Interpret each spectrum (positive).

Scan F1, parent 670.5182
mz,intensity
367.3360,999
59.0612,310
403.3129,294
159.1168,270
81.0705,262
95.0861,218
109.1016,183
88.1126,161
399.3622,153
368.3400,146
Small ions: 159.1168 C12H15+, 109.1016 C8H13+, 95.0861 C7H11+, 88.1126 C5H14N+, 81.0705 C6H9+, 59.0612 C2H7N2+. No confident formula. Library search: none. Retention 10.7 min.

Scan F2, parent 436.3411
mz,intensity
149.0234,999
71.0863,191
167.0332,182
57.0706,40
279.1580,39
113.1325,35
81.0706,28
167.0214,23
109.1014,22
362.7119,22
Ion C26H46NO4+, likely [M+NH4]+ of C26H42O4; structure open. Confidence 0.92. Retention 10.9 min.
Assigned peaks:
  m/z 149.0234 C8H5O3+
  m/z 71.0863 C5H11+
  m/z 57.0706 C4H9+
Chance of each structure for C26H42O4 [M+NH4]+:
  Dinonyl phthalate, CCCCCCCCCOC(=O)c1ccccc1C(=O)OCCCCCCCCC: 0.11
  Octyl decyl phthalate, CCCCCCCCCCOC(=O)c1ccccc1C(=O)OCCCCCCCC: 0.05
  1-O-heptyl 2-O-undecyl benzene-1,2-dicarboxylate, CCCCCCCCCCCOC(=O)c1ccccc1C(=O)OCCCCCCC: 0.04
  bis(2-ethylheptyl) benzene-1,2-dicarboxylate, CCCCCC(CC)COC(=O)c1ccccc1C(=O)OCC(CC)CCCCC: 0.03
  not listed: 0.77

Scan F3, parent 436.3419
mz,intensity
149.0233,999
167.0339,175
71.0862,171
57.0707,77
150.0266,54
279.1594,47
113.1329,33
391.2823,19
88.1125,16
Ion C26H46NO4+, likely [M+NH4]+ of C26H42O4; structure open. Confidence 0.93. Retention 10.5 min.
Assigned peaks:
  m/z 279.1594 C16H23O4+
  m/z 167.0339 C8H7O4+
  m/z 149.0233 C8H5O3+
  m/z 71.0862 C5H11+
  m/z 57.0707 C4H9+
Chance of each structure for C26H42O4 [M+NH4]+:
  Dinonyl phthalate, CCCCCCCCCOC(=O)c1ccccc1C(=O)OCCCCCCCCC: 0.11
  Octyl decyl phthalate, CCCCCCCCCCOC(=O)c1ccccc1C(=O)OCCCCCCCC: 0.05
  1-O-heptyl 2-O-undecyl benzene-1,2-dicarboxylate, CCCCCCCCCCCOC(=O)c1ccccc1C(=O)OCCCCCCC: 0.04
  bis(2-ethylheptyl) benzene-1,2-dicarboxylate, CCCCCC(CC)COC(=O)c1ccccc1C(=O)OCC(CC)CCCCC: 0.03
  not listed: 0.77

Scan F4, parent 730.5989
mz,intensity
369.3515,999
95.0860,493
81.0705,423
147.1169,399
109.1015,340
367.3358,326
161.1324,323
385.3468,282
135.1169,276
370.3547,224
Small ions: 161.1324 C12H17+, 147.1169 C11H15+, 135.1169 C10H15+, 109.1015 C8H13+, 95.0860 C7H11+, 81.0705 C6H9+. Tentative formulas, best first: C45H80NO6+ 0.46. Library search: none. Retention 10.6 min.

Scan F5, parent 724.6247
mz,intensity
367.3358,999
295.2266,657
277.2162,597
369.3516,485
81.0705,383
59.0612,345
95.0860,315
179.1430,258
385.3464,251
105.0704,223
Ion C47H82NO4+, likely [M+NH4]+ of C47H78O4; structure open. Confidence 0.75. Retention 10.8 min.
Assigned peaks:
  m/z 385.3464 C27H45O+
  m/z 369.3516 C27H45+
  m/z 367.3358 C27H43+
  m/z 295.2266 C18H31O3+
  m/z 277.2162 C18H29O2+
  m/z 179.1430 C12H19O+
  m/z 105.0704 C8H9+
  m/z 95.0860 C7H11+
  m/z 81.0705 C6H9+

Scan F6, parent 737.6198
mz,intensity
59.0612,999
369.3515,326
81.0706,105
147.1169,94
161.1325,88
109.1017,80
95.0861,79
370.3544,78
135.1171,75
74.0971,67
Small ions: 161.1325 C12H17+, 147.1169 C11H15+, 135.1171 C10H15+, 109.1017 C8H13+, 95.0861 C7H11+, 81.0706 C6H9+, 74.0971 C4H12N+, 59.0612 C2H7N2+. No confident formula. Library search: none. Retention 10.7 min.

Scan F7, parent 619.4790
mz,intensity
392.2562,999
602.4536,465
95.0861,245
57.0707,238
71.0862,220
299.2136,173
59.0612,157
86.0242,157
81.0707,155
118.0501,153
Neutral losses: NH3 to 602.4536. Tentative formulas, best first: C35H63N4O5+ 0.57. Assuming C35H63N4O5+: main product ions: 602.4536 C35H60N3O5+, 392.2562 C21H34N3O4+, 299.2136 C19H27N2O+, 118.0501 C4H8NO3+, 95.0861 C7H11+, 86.0242 C3H4NO2+, 81.0707 C6H9+, 71.0862 C5H11+, 59.0612 C2H7N2+, 57.0707 C4H9+. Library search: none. Retention 10.4 min.

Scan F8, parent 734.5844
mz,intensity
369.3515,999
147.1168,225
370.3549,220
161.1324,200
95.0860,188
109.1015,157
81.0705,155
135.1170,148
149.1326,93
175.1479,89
Small ions: 161.1324 C12H17+, 149.1326 C11H17+, 147.1168 C11H15+, 135.1170 C10H15+, 109.1015 C8H13+, 95.0860 C7H11+, 81.0705 C6H9+. Tentative formulas, best first: C51H76NO2+ 0.23. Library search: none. Retention 11.1 min.

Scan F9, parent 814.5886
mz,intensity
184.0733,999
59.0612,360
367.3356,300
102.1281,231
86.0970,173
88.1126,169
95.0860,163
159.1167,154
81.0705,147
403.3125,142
Small ions: 159.1167 C12H15+, 102.1281 C6H16N+, 95.0860 C7H11+, 88.1126 C5H14N+, 86.0970 C5H12N+, 81.0705 C6H9+, 59.0612 C2H7N2+. No confident formula. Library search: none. Retention 11.2 min.

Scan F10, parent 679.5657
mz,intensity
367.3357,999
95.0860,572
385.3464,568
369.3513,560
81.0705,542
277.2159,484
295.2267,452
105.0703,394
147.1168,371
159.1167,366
Ion formula probably C45H75O4+. Class: Steroids and steroid derivatives. Confidence 0.74. Retention 10.8 min.
Assigned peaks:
  m/z 385.3464 C27H45O+
  m/z 369.3513 C27H45+
  m/z 367.3357 C27H43+
  m/z 295.2267 C18H31O3+
  m/z 277.2159 C18H29O2+
  m/z 159.1167 C12H15+
  m/z 147.1168 C11H15+
  m/z 105.0703 C8H9+
  m/z 95.0860 C7H11+
  m/z 81.0705 C6H9+

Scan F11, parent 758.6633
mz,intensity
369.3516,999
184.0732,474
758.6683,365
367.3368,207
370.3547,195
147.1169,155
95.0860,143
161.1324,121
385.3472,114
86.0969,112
Small ions: 161.1324 C12H17+, 147.1169 C11H15+, 95.0860 C7H11+, 86.0969 C5H12N+. No confident formula. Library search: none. Retention 10.9 min.

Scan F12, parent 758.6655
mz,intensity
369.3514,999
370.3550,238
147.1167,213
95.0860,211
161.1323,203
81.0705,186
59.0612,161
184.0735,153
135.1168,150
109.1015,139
Small ions: 161.1323 C12H17+, 147.1167 C11H15+, 135.1168 C10H15+, 109.1015 C8H13+, 95.0860 C7H11+, 81.0705 C6H9+, 59.0612 C2H7N2+. No confident formula. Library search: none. Retention 11.2 min.

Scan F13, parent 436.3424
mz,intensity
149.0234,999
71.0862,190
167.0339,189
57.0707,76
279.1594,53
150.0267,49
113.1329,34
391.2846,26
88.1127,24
Ion C26H46NO4+, likely [M+NH4]+ of C26H42O4; structure open. Confidence 0.93. Retention 10.7 min.
Assigned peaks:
  m/z 279.1594 C16H23O4+
  m/z 167.0339 C8H7O4+
  m/z 149.0234 C8H5O3+
  m/z 71.0862 C5H11+
  m/z 57.0707 C4H9+
Chance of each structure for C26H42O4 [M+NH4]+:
  Dinonyl phthalate, CCCCCCCCCOC(=O)c1ccccc1C(=O)OCCCCCCCCC: 0.11
  Octyl decyl phthalate, CCCCCCCCCCOC(=O)c1ccccc1C(=O)OCCCCCCCC: 0.05
  1-O-heptyl 2-O-undecyl benzene-1,2-dicarboxylate, CCCCCCCCCCCOC(=O)c1ccccc1C(=O)OCCCCCCC: 0.04
  bis(2-ethylheptyl) benzene-1,2-dicarboxylate, CCCCCC(CC)COC(=O)c1ccccc1C(=O)OCC(CC)CCCCC: 0.03
  not listed: 0.77

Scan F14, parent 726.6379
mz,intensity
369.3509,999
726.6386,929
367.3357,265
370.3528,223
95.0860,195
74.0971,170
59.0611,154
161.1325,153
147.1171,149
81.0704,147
Probably CE 20:2;O2, C47H80O4, as [M+NH4]+. Confidence 0.79. Retention 11.0 min.
Assigned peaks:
  m/z 726.6386 C47H84NO4+ (precursor)
  m/z 369.3509 C27H45+
  m/z 367.3357 C27H43+
  m/z 161.1325 C12H17+
  m/z 147.1171 C11H15+
  m/z 95.0860 C7H11+
  m/z 81.0704 C6H9+

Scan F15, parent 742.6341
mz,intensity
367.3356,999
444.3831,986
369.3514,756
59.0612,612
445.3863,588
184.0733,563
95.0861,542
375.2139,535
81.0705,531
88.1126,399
Small ions: 95.0861 C7H11+, 88.1126 C5H14N+, 81.0705 C6H9+, 59.0612 C2H7N2+. No confident formula. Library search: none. Retention 10.7 min.

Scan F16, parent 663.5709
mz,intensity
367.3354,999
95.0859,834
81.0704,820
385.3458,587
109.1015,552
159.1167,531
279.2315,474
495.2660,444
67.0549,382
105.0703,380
Ion C45H75O3+, likely [M+H]+ of C45H74O3; structure open. Confidence 0.83. Retention 10.8 min.
Assigned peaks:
  m/z 385.3458 C27H45O+
  m/z 367.3354 C27H43+
  m/z 279.2315 C18H31O2+
  m/z 159.1167 C12H15+
  m/z 109.1015 C8H13+
  m/z 105.0703 C8H9+
  m/z 95.0859 C7H11+
  m/z 81.0704 C6H9+
  m/z 67.0549 C5H7+

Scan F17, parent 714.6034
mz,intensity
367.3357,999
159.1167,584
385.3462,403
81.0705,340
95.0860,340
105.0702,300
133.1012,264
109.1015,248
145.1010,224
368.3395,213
Ion C45H80NO5+, likely [M+NH4]+ of C45H76O5; structure open. Confidence 0.81. Retention 10.9 min.
Assigned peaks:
  m/z 385.3462 C27H45O+
  m/z 367.3357 C27H43+
  m/z 159.1167 C12H15+
  m/z 145.1010 C11H13+
  m/z 133.1012 C10H13+
  m/z 109.1015 C8H13+
  m/z 105.0702 C8H9+
  m/z 95.0860 C7H11+
  m/z 81.0705 C6H9+

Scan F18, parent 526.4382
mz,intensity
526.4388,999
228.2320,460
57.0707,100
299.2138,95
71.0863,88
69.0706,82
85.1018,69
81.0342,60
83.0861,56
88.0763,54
Small ions: 88.0763 C4H10NO+, 85.1018 C6H13+, 83.0861 C6H11+, 81.0342 C5H5O+, 71.0863 C5H11+, 69.0706 C5H9+, 57.0707 C4H9+. Tentative formulas, best first: C31H61NO3P+ 0.08. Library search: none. Retention 11.1 min.

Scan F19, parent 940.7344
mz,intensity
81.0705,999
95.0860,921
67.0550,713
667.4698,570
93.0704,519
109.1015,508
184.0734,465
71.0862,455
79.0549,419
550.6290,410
Small ions: 109.1015 C8H13+, 95.0860 C7H11+, 93.0704 C7H9+, 81.0705 C6H9+, 79.0549 C6H7+, 71.0862 C5H11+, 67.0550 C5H7+. No confident formula. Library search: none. Retention 11.0 min.

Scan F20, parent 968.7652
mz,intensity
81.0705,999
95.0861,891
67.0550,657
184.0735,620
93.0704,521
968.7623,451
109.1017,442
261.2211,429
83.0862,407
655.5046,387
Small ions: 109.1017 C8H13+, 95.0861 C7H11+, 93.0704 C7H9+, 83.0862 C6H11+, 81.0705 C6H9+, 67.0550 C5H7+. No confident formula. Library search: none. Retention 11.0 min.

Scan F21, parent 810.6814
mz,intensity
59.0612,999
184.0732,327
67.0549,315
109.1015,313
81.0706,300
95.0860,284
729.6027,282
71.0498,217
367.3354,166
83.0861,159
Small ions: 109.1015 C8H13+, 95.0860 C7H11+, 83.0861 C6H11+, 81.0706 C6H9+, 71.0498 C4H7O+, 67.0549 C5H7+, 59.0612 C2H7N2+. No confident formula. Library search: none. Retention 11.2 min.

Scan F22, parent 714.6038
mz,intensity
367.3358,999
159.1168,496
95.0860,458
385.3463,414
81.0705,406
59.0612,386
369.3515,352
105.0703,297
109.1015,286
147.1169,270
Ion C45H80NO5+, likely [M+NH4]+ of C45H76O5; structure open. Confidence 0.80. Retention 10.7 min.
Assigned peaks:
  m/z 385.3463 C27H45O+
  m/z 369.3515 C27H45+
  m/z 367.3358 C27H43+
  m/z 159.1168 C12H15+
  m/z 147.1169 C11H15+
  m/z 109.1015 C8H13+
  m/z 105.0703 C8H9+
  m/z 95.0860 C7H11+
  m/z 81.0705 C6H9+

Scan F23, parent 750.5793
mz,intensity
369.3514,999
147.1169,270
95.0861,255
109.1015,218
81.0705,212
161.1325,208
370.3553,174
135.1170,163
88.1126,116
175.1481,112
Small ions: 161.1325 C12H17+, 147.1169 C11H15+, 135.1170 C10H15+, 109.1015 C8H13+, 95.0861 C7H11+, 88.1126 C5H14N+, 81.0705 C6H9+. Tentative formulas, best first: C51H76NO3+ 0.12. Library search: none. Retention 11.1 min.

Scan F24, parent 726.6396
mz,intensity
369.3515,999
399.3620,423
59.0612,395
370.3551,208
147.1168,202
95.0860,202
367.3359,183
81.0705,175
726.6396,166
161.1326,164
Ion C47H84NO4+, likely [M+NH4]+ of C47H80O4; structure open. Confidence 0.90. Retention 11.2 min.
Assigned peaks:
  m/z 726.6396 C47H84NO4+ (precursor)
  m/z 399.3620 C28H47O+
  m/z 369.3515 C27H45+
  m/z 367.3359 C27H43+
  m/z 161.1326 C12H17+
  m/z 147.1168 C11H15+
  m/z 95.0860 C7H11+
  m/z 81.0705 C6H9+

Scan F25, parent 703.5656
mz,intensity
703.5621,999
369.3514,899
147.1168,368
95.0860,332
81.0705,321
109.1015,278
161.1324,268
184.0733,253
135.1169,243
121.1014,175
Ion formula probably C45H76NaO4+. This scan alone may not settle the call. Confidence 0.63. Retention 10.8 min.
Assigned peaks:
  m/z 703.5621 C45H76NaO4+ (precursor)
  m/z 161.1324 C12H17+
  m/z 147.1168 C11H15+
  m/z 135.1169 C10H15+
  m/z 121.1014 C9H13+
  m/z 109.1015 C8H13+
  m/z 95.0860 C7H11+
  m/z 81.0705 C6H9+

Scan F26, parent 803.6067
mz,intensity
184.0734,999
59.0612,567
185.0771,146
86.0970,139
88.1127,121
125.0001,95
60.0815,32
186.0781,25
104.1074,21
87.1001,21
Small ions: 88.1127 C5H14N+, 86.0970 C5H12N+, 59.0612 C2H7N2+. No confident formula. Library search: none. Retention 11.2 min.

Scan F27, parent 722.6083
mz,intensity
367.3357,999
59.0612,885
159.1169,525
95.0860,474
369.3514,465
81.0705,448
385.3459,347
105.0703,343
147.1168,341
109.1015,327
Probably CE 20:4;O2, C47H76O4, as [M+NH4]+. Confidence 0.71. Retention 11.2 min.
Assigned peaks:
  m/z 385.3459 C27H45O+
  m/z 369.3514 C27H45+
  m/z 367.3357 C27H43+
  m/z 159.1169 C12H15+
  m/z 147.1168 C11H15+
  m/z 109.1015 C8H13+
  m/z 105.0703 C8H9+
  m/z 95.0860 C7H11+
  m/z 81.0705 C6H9+

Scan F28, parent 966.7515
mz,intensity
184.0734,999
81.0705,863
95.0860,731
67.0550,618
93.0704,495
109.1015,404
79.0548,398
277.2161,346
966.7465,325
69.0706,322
Small ions: 109.1015 C8H13+, 95.0860 C7H11+, 93.0704 C7H9+, 81.0705 C6H9+, 79.0548 C6H7+, 69.0706 C5H9+, 67.0550 C5H7+. No confident formula. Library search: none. Retention 10.8 min.

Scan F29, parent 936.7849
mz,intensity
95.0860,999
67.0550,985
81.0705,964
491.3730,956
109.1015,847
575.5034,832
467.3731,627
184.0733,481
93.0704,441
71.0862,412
Small ions: 109.1015 C8H13+, 95.0860 C7H11+, 93.0704 C7H9+, 81.0705 C6H9+, 71.0862 C5H11+, 67.0550 C5H7+. No confident formula. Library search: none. Retention 11.1 min.

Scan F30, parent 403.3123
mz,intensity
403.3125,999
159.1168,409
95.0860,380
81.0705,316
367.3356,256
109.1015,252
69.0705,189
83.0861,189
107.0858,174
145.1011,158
Small ions: 159.1168 C12H15+, 145.1011 C11H13+, 109.1015 C8H13+, 107.0858 C8H11+, 95.0860 C7H11+, 83.0861 C6H11+, 81.0705 C6H9+, 69.0705 C5H9+. Tentative formulas, best first: C27H44Cl+ 0.10. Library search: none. Retention 11.2 min.

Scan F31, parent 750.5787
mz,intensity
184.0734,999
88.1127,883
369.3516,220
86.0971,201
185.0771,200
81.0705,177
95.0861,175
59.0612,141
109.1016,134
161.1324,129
Tentatively the lipid PC O-36:4 (C44H82NO7P, [M+H-H2O]+). Confidence 0.58. Retention 10.8 min.
Assigned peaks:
  m/z 369.3516 C27H45+
  m/z 161.1324 C12H17+
  m/z 109.1016 C8H13+
  m/z 95.0861 C7H11+
  m/z 88.1127 C5H14N+
  m/z 86.0971 C5H12N+
  m/z 81.0705 C6H9+

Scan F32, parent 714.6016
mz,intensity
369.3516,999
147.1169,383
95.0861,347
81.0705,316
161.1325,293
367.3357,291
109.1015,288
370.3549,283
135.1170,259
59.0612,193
Ion formula probably C45H80NO5+. This scan alone may not settle the call. Confidence 0.77. Retention 11.2 min.
Assigned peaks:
  m/z 369.3516 C27H45+
  m/z 367.3357 C27H43+
  m/z 161.1325 C12H17+
  m/z 147.1169 C11H15+
  m/z 135.1170 C10H15+
  m/z 109.1015 C8H13+
  m/z 95.0861 C7H11+
  m/z 81.0705 C6H9+

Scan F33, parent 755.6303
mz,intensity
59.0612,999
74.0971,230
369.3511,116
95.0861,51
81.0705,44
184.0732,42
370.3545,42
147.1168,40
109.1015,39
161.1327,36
Small ions: 95.0861 C7H11+, 74.0971 C4H12N+, 59.0612 C2H7N2+. No confident formula. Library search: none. Retention 11.2 min.

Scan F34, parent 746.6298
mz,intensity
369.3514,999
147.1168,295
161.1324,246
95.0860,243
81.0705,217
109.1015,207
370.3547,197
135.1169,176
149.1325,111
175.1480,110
Tentative formulas, best first: C46H84NO6+ 0.65. If right, neutral C46H80O6, [M+NH4]+. Assuming C46H84NO6+: main product ions: 369.3514 C27H45+, 175.1480 C13H19+, 161.1324 C12H17+, 149.1325 C11H17+, 147.1168 C11H15+, 135.1169 C10H15+, 109.1015 C8H13+, 95.0860 C7H11+, 81.0705 C6H9+. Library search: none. Retention 10.8 min.

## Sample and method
Species: Homo sapiens
Study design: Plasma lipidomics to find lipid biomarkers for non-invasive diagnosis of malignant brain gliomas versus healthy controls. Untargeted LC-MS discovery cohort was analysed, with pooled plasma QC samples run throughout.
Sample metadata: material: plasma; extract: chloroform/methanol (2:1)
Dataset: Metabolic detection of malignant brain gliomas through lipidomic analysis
Keywords: Malignant brain gliomas, Lipidomics
